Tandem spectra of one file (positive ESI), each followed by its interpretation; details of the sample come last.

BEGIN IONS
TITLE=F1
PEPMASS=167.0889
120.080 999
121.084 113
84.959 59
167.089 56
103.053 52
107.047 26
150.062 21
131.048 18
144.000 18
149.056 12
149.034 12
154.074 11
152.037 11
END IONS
[M+H]+ of C9H11NO2, probably Phenylalanine, NC(Cc1ccccc1)C(=O)O. The selected precursor is its M+1 isotope peak. Retention time: 77 s.

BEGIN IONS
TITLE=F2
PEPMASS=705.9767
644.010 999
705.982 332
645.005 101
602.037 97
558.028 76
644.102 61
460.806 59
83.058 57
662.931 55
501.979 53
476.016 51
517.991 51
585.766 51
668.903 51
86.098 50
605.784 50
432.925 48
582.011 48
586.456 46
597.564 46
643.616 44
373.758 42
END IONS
Ranked ion formulas (unconfirmed): C19H22FKNO20S2+ (59% of fragment height). If right, neutral C19H22FNO20S2, [M+K]+. Retention time: 99 s.

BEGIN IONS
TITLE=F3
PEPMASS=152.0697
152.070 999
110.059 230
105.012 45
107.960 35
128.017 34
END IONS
Ion formula C8H10NO2+; adduct and structure open. A better scan would help confirm this. Retention time: 114 s.

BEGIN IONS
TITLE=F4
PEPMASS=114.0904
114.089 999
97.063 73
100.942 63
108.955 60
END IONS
Reads as inorganic or metal-containing ion. A better scan would help confirm this. Retention time: 137 s.

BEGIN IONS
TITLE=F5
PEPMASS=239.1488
89.059 999 C4H9O2+ from *CCOCCO
133.085 951 C6H13O3+ from *CCOCCOCCO
239.148 750 precursor
134.086 135
177.108 132
151.096 127 C6H15O4+ from *OCCOCCOCCO
154.015 55
86.059 53
143.039 51
198.989 50
217.015 47
165.972 45
178.103 42
227.938 42
107.073 40
178.088 37
226.866 37
195.124 35
221.140 35
160.049 32
211.920 32
END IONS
[M+H]+ of C10H22O6, probably pentaethylene glycol, OCCOCCOCCOCCOCCO. Likely class: Organooxygen compounds. A better scan would help confirm this. Retention time: 142 s.
Ranked candidates for C10H22O6 [M+H]+: pentaethylene glycol, OCCOCCOCCOCCOCCO, p=86%; something else, p=14%

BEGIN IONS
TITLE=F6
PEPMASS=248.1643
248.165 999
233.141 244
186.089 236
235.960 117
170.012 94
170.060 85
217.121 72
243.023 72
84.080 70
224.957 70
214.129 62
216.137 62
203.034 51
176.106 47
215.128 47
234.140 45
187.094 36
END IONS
Best ion formula, uncertain: C15H22NO2+. Retention time: 154 s.

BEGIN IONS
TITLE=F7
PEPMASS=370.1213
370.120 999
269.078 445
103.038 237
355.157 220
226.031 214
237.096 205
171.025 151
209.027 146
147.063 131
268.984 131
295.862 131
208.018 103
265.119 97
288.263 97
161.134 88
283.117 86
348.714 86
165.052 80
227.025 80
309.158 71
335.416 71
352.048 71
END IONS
Ion formula C19H20N3O3S+; adduct and structure open. A better scan would help confirm this. Retention time: 161 s.

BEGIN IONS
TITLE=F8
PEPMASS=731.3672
731.369 999 precursor
569.312 448 C24H50NaO13+ (C6H10O5 lost)
323.090 81
392.017 79
436.163 65
421.137 58
570.255 48
687.021 48
311.372 47
484.990 44
342.179 42
267.978 37
544.170 37
242.103 36
423.065 36
486.386 36
508.665 34
595.035 34
619.193 34
677.969 34
363.049 33
353.180 31 C15H29O9+
END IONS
C30H60NaO18+; most likely C30H60O18 as [M+Na]+. No structure assigned. Likely class: Organooxygen compounds. Another ion of the same compound would help confirm this. Retention time: 177 s.

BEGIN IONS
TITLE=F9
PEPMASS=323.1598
182.080 999 C9H12NO3+ (C7H11NO2 lost)
164.070 765 C9H10NO2+ (C7H13NO3 lost)
136.076 312 C8H10NO+ (C8H13NO4 lost)
124.076 215 C7H10NO+ (C9H13NO4 lost)
183.086 158
113.058 57
137.079 51
114.073 41
245.106 38
303.183 37
321.160 37
190.061 36
181.842 34
153.019 30
160.074 30
218.075 29
182.047 28
189.098 28
164.032 27
169.975 27
235.024 27
302.068 24
END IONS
Best ion formula, uncertain: C16H23N2O5+. Retention time: 181 s.

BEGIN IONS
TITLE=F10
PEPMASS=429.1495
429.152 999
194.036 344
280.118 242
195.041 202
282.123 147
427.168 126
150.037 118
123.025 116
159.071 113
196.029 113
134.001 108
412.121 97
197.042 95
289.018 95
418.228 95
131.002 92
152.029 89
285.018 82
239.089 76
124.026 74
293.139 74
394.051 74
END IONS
Best ion formula, uncertain: C22H26ClN4OS+. A better scan would help confirm this. Retention time: 183 s.

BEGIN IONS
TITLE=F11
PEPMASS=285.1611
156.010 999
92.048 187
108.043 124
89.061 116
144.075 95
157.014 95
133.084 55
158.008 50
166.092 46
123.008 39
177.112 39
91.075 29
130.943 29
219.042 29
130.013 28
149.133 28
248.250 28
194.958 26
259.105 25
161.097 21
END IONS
Best ion formula, uncertain: C17H21N2O2+. A better scan would help confirm this. Some main peaks are unassigned, so the spectrum may be mixed. Retention time: 185 s.

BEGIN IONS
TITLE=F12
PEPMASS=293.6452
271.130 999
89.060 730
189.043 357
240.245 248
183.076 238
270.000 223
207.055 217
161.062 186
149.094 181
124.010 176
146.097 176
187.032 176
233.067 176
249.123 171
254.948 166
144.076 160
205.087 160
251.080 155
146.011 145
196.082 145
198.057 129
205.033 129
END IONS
Low-mass fragments fit 89.060 C4H9O2+. Retention time: 186 s.

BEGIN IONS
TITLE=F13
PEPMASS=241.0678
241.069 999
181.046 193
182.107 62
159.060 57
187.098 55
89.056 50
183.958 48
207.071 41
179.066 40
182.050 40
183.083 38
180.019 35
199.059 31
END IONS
Tentatively triacetin, CC(=O)OCC(COC(C)=O)OC(C)=O or a related isomer (C9H14O6, [M+Na]+). Retention time: 192 s.

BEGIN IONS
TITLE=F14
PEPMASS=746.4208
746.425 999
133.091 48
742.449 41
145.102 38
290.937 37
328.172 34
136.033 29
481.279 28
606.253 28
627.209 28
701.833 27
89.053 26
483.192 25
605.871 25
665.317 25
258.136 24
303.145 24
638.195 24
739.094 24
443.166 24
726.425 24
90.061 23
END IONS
Best ion formula, uncertain: C32H66NaO17+. The selected precursor is its M+1 isotope peak. Retention time: 201 s.

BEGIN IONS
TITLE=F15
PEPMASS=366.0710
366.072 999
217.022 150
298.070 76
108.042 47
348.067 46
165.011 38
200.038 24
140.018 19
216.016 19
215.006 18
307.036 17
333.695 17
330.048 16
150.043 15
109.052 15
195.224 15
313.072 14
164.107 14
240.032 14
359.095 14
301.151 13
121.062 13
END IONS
Neutral losses: 2 H2O to 330.048. Retention time: 213 s.

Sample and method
Source: Homo sapiens
Instrument: maXis impact HD
Study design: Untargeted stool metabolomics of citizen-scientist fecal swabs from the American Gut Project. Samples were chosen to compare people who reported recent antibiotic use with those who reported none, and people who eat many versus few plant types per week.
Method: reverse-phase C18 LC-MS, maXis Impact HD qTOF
Extract: 90% ethanol-water
Material: stool (fecal swab)
Title: American Gut Phase 1 - Metabolomics
Keywords: human, stool, fecal, metabolome
Repository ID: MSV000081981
